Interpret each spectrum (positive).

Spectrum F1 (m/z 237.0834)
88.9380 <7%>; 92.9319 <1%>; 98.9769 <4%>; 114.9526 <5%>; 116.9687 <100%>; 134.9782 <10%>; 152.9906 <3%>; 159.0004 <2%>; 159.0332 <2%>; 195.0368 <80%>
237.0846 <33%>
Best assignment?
Likely calcium adduct ion: CaC8H21O3S+. Estimated probability 0.93. RT = 2.2 min

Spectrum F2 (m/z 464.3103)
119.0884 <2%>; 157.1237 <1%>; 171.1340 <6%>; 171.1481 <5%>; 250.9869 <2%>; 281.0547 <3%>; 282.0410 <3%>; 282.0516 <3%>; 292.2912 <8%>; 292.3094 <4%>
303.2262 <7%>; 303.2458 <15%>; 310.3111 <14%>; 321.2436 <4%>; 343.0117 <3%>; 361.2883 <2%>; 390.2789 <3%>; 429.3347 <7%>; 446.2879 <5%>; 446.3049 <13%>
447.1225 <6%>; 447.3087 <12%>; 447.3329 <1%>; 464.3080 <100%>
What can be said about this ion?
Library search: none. Candidate ion formulas, none certain: C23H47NO6P+ (score 0.15, explains 47%). RT = 2.2 min

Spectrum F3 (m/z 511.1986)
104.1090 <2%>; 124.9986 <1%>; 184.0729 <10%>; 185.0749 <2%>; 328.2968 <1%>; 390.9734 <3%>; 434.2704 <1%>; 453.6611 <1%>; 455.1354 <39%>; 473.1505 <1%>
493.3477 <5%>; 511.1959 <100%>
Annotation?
Ion C23H38NaO7P2+, likely [M+Na]+ of C23H38O7P2; structure open. Another ion of the same compound would help confirm this. Estimated probability 0.75. RT = 2.2 min.
Peak formulas, by exact mass: 511.1959 = precursor; 455.1354 = C19H30NaO7P2+; 184.0729 = C9H12O4+•

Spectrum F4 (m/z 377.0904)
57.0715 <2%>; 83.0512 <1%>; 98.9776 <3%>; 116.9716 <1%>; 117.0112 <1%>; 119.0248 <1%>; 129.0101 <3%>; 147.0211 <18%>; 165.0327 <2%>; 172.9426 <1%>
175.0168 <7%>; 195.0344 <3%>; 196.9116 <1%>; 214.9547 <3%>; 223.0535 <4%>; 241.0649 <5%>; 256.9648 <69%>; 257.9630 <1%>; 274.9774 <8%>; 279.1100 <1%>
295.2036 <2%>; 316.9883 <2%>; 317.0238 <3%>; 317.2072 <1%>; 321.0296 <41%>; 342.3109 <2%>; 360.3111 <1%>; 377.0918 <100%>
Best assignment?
Likely iron adduct ion: FeC17H23NO5+. Estimated probability 0.82. RT = 2.2 min

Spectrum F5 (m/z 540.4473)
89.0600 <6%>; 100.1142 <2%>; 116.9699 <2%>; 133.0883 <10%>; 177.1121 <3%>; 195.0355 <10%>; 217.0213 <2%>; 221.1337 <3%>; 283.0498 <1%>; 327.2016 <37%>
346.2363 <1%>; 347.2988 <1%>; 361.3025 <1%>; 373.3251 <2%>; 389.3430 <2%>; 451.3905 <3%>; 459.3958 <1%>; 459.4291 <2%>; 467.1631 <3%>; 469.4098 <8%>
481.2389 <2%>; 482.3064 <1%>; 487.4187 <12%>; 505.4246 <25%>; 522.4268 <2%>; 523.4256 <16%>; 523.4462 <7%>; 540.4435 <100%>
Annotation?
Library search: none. Formula: undetermined. Neutral losses: NH3 to 523.4256. Fragments with one fitting formula: 89.0600 C4H9O2+. RT = 2.3 min

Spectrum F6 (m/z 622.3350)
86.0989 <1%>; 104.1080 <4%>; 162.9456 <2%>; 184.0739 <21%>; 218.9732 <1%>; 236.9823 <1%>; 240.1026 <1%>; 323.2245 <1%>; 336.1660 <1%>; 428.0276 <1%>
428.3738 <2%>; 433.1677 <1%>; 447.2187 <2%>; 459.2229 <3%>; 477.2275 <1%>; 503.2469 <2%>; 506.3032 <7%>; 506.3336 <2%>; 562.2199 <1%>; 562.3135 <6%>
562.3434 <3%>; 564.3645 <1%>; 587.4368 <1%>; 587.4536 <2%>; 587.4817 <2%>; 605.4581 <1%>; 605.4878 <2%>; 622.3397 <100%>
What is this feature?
Tentative composition C29H53NO11P+. Estimated probability 0.54. RT = 2.3 min.
Peak formulas, by exact mass: 622.3397 = precursor; 562.3135 = C27H49NO9P+; 506.3032 = C28H45NO5P+; 428.3738 = C25H50NO4+; 336.1660 = C14H26NO8+; 240.1026 = C15H14NO2+; 184.0739 = C5H15NO4P+; 104.1080 = C5H14NO+

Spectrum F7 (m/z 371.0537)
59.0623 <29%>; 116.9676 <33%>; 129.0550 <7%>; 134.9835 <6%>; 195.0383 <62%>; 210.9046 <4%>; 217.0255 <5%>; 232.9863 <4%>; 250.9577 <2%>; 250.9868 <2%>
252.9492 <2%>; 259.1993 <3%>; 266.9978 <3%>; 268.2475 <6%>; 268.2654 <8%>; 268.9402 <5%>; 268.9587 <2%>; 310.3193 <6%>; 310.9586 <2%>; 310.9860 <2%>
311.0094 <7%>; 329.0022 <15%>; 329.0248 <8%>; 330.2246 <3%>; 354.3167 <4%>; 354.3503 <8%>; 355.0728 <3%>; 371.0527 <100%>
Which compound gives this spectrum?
Reads as metal adduct ion. This scan alone may not settle the call. Estimated probability 0.69. RT = 2.3 min

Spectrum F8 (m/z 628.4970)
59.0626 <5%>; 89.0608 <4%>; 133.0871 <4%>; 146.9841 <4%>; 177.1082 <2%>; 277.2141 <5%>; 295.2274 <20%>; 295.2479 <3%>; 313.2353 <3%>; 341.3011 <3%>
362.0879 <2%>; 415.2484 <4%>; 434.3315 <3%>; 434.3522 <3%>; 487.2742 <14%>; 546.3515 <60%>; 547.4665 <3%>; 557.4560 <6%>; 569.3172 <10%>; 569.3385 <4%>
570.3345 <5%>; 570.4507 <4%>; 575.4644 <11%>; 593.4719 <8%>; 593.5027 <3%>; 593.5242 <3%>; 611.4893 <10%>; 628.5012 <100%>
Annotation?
Tentative composition C32H70NO10+. This scan alone may not settle the call. RT = 2.3 min

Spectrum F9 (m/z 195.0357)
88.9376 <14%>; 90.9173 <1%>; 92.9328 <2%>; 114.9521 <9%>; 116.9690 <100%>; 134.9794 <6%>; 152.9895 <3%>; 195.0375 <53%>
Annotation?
Reads as inorganic or metal-containing ion. Estimated probability 0.80. RT = 2.3 min

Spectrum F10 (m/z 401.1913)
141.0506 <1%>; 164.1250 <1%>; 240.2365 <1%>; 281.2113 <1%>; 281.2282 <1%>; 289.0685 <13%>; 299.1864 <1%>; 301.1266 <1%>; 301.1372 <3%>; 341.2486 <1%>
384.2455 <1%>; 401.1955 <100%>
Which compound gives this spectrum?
Tentative composition C21H30NaO6+. Estimated probability 0.72. RT = 2.3 min.
Peak formulas, by exact mass: 401.1955 = precursor; 299.1864 = C16H27O5+; 289.0685 = C13H14NaO6+

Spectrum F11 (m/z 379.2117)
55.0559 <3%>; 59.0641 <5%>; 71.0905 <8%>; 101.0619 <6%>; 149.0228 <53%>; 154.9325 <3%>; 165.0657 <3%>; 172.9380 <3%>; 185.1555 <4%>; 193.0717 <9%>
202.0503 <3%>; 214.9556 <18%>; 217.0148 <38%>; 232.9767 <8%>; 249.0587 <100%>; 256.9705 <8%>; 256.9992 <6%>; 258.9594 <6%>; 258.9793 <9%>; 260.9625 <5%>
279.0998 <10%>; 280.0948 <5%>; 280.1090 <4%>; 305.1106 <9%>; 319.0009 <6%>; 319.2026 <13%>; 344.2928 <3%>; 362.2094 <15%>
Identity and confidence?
Tentative composition C21H31O6+. Another ion of the same compound would help confirm this. RT = 2.4 min

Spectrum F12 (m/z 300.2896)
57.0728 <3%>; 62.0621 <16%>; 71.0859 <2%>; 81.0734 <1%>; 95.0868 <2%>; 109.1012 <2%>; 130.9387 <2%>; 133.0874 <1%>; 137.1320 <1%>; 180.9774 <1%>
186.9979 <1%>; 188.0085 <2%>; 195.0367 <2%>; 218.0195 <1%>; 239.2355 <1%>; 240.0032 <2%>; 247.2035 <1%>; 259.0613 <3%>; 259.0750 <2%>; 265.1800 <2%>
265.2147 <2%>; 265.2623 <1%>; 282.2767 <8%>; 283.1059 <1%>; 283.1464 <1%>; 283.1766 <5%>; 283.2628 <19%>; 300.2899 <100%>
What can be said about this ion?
Ion formula C18H38NO2+; adduct and structure open. RT = 2.4 min

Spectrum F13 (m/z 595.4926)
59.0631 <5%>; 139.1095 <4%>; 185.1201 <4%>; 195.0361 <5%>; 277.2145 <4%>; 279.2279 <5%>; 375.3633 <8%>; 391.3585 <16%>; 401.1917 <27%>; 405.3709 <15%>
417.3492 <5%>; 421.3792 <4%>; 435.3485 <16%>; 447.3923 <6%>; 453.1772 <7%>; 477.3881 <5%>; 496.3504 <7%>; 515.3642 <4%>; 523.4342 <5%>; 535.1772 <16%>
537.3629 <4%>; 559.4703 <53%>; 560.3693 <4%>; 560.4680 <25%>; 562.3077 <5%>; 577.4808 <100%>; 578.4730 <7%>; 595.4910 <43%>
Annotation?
Ion C36H67O6+, likely [M+H]+ of C36H66O6; structure open. Estimated probability 0.83. RT = 2.4 min.
Peak formulas, by exact mass: 595.4910 = precursor; 577.4808 = C36H65O5+; 559.4703 = C36H63O4+; 523.4342 = C32H59O5+; 435.3485 = C27H47O4+; 405.3709 = C27H49O2+; 391.3585 = C26H47O2+; 375.3633 = C26H47O+
Possible structures for C36H66O6 [M+H]+ (probability): CCCCCCC(O)CC=CCCCCCCC(C(=O)O)C(=CCC(O)CCCCCC)CCCCCCCC(=O)O, p=5%; CCCCCCC(O)CC=CCCCCCCC(C(=O)O)C(=CCCCCCCCCO)CCCCCCCC(=O)O, p=4%; not listed, p=91%

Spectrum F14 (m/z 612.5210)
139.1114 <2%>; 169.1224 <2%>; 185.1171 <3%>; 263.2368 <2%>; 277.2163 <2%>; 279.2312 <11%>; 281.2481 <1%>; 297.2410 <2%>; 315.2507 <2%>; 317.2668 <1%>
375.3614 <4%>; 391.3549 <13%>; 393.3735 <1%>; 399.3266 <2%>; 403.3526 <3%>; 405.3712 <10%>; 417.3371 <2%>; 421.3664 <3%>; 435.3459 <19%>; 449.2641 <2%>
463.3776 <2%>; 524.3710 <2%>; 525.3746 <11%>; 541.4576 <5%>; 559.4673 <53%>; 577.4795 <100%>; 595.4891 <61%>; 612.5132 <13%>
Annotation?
Tentative composition C36H70NO6+. Another ion of the same compound would help confirm this. RT = 2.4 min

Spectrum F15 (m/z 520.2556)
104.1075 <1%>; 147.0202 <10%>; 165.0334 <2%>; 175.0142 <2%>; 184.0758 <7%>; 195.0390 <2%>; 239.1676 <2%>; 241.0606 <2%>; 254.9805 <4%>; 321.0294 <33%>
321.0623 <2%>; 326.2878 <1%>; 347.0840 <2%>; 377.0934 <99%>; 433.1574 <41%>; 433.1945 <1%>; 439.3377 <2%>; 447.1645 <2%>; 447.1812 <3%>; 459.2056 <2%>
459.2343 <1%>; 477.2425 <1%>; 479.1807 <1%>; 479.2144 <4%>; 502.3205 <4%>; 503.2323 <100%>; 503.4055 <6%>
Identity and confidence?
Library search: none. Candidate ion formulas, none certain: C33H34N3O3+ (score 0.27, explains 79%). Neutral losses: NH3 to 503.2323. RT = 2.6 min

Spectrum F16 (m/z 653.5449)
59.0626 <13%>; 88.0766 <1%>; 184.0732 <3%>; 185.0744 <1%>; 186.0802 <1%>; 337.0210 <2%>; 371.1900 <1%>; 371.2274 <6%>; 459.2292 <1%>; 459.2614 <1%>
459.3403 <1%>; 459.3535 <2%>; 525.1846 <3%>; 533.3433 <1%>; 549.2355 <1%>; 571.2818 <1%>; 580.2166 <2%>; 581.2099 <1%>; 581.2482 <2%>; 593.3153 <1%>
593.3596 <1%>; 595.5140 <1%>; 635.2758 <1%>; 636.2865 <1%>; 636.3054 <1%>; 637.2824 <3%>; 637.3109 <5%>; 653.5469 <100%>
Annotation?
Tentative composition C38H73N2O6+. Another ion of the same compound would help confirm this. RT = 2.6 min

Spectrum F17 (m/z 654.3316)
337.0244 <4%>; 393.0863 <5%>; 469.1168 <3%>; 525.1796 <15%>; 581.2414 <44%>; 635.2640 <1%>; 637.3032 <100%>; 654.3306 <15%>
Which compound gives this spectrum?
[M+NH4]+ of C33H50O8P2; best candidate, uncertain: CC(C)(C)c1ccc(OP2(=O)OCC3(CO2)COP(=O)(Oc2ccc(C(C)(C)C)cc2C(C)(C)C)OC3)c(C(C)(C)C)c1. Estimated probability 0.63. RT = 2.6 min.
Peak formulas, by exact mass: 654.3306 = precursor; 637.3032 = C33H51O8P2+; 581.2414 = C29H43O8P2+; 525.1796 = C25H35O8P2+; 393.0863 = C15H23O8P2+
Possible structures for C33H50O8P2 [M+NH4]+ (probability): CC(C)(C)c1ccc(OP2(=O)OCC3(CO2)COP(=O)(Oc2ccc(C(C)(C)C)cc2C(C)(C)C)OC3)c(C(C)(C)C)c1, p=63%; not listed, p=37%

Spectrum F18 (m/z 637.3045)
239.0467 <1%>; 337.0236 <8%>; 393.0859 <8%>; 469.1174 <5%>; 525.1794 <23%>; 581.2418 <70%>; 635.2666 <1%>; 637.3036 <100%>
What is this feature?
Tentative composition C33H51O8P2+. Another ion of the same compound would help confirm this. Estimated probability 0.75. RT = 2.7 min.
Peak formulas, by exact mass: 637.3036 = precursor; 581.2418 = C29H43O8P2+; 525.1794 = C25H35O8P2+; 469.1174 = C21H27O8P2+; 393.0859 = C15H23O8P2+; 337.0236 = C11H15O8P2+

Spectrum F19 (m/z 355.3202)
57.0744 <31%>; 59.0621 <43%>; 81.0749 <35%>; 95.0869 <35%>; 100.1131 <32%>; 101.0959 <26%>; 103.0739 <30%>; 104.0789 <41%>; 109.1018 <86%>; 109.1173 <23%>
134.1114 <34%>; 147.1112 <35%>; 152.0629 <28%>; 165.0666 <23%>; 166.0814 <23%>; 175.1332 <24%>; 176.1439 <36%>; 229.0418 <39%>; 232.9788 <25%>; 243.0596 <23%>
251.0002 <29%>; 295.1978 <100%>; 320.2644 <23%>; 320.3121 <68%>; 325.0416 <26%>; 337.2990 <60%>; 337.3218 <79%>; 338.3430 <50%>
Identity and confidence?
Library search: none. Formula: undetermined. Fragments with one fitting formula: 109.1018 C8H13+, 100.1131 C6H14N+, 95.0869 C7H11+. RT = 2.8 min

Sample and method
Organism: Homo sapiens
Sample: method: QTOF positive mode; clinical group: treatment-resistant depression; time: baseline before first ECT; treatment: electroconvulsive therapy; material: blood plasma
Data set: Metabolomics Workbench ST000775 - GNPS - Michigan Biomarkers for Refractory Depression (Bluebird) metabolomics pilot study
